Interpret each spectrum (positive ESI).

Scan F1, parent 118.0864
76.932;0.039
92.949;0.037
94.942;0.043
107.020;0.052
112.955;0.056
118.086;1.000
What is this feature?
Ion formula probably C5H12NO2+. RT = 642 s

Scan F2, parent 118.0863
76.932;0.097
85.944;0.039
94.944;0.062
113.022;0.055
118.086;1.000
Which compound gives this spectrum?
The ion is C5H12NO2+. RT = 644 s

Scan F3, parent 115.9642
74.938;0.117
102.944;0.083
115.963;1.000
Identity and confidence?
Likely inorganic or metal-containing ion. A better scan would help confirm this. Confidence 0.78. RT = 645 s

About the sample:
Species: Citrus sinensis
Mass spectrometer: maXis 4G
Preparation in this study: Plant tissue extracted with ethanol; LC-MS on a Bruker maXis 4G QTOF, samples run in plates.
Study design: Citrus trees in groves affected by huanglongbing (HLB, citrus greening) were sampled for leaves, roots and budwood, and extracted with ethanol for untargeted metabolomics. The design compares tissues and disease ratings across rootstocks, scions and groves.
Material: Budwood
Strain: Hamlin
Hlb disease rating: 3.5
Genotype: rootstock: Swingle
Health: Sick
Data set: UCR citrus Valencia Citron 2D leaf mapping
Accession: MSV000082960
